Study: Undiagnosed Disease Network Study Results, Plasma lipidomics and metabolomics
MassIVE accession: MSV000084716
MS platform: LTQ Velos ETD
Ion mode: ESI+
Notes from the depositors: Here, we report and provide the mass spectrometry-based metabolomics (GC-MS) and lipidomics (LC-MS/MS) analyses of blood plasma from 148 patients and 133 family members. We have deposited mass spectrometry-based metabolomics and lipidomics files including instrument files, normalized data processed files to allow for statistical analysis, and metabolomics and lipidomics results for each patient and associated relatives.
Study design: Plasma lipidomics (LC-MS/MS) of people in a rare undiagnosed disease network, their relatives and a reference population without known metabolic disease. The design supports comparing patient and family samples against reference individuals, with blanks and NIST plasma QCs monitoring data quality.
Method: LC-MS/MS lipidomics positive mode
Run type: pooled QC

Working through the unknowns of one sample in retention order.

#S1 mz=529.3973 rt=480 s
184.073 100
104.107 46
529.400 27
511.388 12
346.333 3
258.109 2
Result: Losses from the precursor: H2O to 511.388. Formula candidates: C32H53N2O4+ 0.83; C25H58N2O7P+ 0.15. The first would be C32H52N2O4 as [M+H]+. Under C32H53N2O4+: assigned ions: 511.388 C32H51N2O3+, 104.107 C5H14NO+.

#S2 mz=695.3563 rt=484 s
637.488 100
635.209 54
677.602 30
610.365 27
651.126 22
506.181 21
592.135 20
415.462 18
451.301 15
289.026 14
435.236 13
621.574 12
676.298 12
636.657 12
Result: Tentative composition C35H57N2O8P2+. This ion alone may not settle the call.

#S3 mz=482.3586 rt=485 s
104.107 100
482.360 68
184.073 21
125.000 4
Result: Likely the lipid LPC O-16:0 (C24H52NO6P, [M+H]+). Estimated probability 0.84.
Annotated peaks: m/z 104.107 C5H14NO+ | m/z 125.000 C2H6O4P+ | m/z 184.073 C5H15NO4P+ | m/z 482.360 C24H53NO6P+ (precursor)

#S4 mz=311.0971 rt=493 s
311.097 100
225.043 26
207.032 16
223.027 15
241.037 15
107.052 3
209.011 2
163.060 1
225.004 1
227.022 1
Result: Likely siloxane background ion. Estimated probability 0.95.

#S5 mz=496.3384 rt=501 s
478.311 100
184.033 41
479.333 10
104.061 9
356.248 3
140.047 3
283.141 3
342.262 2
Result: Ion formula C24H51NO7P+; adduct and structure open. This scan alone may not settle the call. Much of the strong signal is not assigned to this ion.

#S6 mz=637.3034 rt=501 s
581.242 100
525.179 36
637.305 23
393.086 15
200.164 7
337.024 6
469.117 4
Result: Losses from the precursor: C4H8 to 581.242. Formula candidates: C28H46N4NaO11+ 0.09.

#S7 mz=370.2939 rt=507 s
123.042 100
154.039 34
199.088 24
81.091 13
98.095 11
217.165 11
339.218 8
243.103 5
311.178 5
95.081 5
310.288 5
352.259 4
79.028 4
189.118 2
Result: Tentative composition C21H40NO4+. Much of the strong signal is not assigned to this ion.

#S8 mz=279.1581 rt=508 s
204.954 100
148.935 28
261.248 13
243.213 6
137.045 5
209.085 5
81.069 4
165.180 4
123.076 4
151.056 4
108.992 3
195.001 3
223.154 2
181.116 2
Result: Ion formula C16H23O4+; adduct and structure open. This scan alone may not settle the call. Much of the strong signal is not assigned to this ion.

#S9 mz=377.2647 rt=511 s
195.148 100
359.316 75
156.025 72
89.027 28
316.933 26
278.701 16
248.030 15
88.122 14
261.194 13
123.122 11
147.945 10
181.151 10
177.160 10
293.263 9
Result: Tentative composition C21H38NaO4+. This ion alone may not settle the call.

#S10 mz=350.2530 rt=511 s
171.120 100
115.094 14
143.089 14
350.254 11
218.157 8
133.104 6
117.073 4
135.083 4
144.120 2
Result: Formula candidates: C18H40NOS2+ 0.15.

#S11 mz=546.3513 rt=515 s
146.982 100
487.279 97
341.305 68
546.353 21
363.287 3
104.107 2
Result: Likely the lipid LPC 18:0 (C26H54NO7P, [M+Na]+). Estimated probability 0.74.
Annotated peaks: m/z 146.982 C2H5NaO4P+ | m/z 341.305 C21H41O3+ | m/z 487.279 C23H45NaO7P+ | m/z 546.353 C26H54NNaO7P+ (precursor)

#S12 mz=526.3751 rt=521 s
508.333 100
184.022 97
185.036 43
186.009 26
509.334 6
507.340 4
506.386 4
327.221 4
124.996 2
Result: Tentative composition C26H55NO7P+. The selected precursor is its M+2 isotope peak.

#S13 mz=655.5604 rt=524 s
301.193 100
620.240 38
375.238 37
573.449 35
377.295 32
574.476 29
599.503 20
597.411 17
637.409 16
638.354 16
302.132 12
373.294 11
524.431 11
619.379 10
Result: Tentative composition C38H75N2O6+. This scan alone may not settle the call.

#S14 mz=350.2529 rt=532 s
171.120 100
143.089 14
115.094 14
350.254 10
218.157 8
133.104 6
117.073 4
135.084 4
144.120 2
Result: Formula candidates: C18H40NOS2+ 0.14.

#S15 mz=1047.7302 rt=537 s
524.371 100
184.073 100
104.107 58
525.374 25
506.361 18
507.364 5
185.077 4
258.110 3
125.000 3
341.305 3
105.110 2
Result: Ion formula C52H109N2O14P2+; adduct and structure open. Estimated probability 0.99.
Annotated peaks: m/z 104.107 C5H14NO+ | m/z 184.073 C5H15NO4P+

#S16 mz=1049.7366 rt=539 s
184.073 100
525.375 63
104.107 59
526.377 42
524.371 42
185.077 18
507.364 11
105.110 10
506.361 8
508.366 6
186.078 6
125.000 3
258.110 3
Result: Ion formula C52H109N2O14P2+; adduct and structure open. The selected precursor is its M+2 isotope peak. Estimated probability 0.95.

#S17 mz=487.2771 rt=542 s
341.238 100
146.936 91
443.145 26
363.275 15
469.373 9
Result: Tentative composition C23H45NaO7P+. This scan alone may not settle the call.

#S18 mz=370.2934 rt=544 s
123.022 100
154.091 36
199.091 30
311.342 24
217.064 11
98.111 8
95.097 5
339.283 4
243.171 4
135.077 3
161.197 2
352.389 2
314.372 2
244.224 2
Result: Tentative composition C21H40NO4+. This scan alone may not settle the call.

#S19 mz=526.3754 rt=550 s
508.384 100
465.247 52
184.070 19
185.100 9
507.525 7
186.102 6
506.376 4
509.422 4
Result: Ion formula C26H55NO7P+; adduct and structure open. The selected precursor is its M+2 isotope peak.

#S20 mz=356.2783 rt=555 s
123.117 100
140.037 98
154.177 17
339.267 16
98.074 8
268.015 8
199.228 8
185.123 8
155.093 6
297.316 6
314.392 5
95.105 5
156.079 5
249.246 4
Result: Tentative composition C20H38NO4+.

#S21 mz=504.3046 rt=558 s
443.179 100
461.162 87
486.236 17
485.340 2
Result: Ion formula C23H48NNaO7P+; adduct and structure open. This scan alone may not settle the call. Much of the strong signal is not assigned to this ion.

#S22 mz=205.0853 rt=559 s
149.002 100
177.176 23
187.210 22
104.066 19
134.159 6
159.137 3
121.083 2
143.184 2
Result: Tentative composition C12H13O3+. This scan alone may not settle the call. Much of the strong signal is not assigned to this ion.

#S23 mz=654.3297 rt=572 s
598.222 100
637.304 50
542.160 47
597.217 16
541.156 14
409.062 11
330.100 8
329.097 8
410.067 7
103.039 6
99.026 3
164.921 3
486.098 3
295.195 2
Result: Losses from the precursor: NH3 to 637.304. By mass alone: 103.039 C4H7O3+.

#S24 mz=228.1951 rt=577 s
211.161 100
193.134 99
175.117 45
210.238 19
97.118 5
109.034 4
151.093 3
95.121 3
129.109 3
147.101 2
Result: Tentative composition C13H26NO2+. This scan alone may not settle the call. Much of the strong signal is not assigned to this ion.

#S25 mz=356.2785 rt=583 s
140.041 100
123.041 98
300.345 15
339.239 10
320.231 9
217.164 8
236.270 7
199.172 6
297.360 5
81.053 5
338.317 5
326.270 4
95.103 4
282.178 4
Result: Tentative composition C20H38NO4+. Much of the strong signal is not assigned to this ion.

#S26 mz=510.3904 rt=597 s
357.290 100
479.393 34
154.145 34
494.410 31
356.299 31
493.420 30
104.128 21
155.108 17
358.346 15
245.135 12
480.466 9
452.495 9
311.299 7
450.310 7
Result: Ion formula C26H57NO6P+; adduct and structure open. This scan alone may not settle the call.

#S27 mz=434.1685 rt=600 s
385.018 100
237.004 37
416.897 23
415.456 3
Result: Tentative composition C22H26F2N3O2S+. This scan alone may not settle the call. Much of the strong signal is not assigned to this ion.

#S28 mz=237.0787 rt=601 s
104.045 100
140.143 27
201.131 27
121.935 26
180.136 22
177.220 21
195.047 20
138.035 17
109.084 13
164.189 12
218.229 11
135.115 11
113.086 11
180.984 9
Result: Unknown.

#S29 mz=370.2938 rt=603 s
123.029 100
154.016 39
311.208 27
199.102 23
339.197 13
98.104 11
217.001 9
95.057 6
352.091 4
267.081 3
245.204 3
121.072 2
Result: Tentative composition C21H40NO4+. Much of the strong signal is not assigned to this ion.
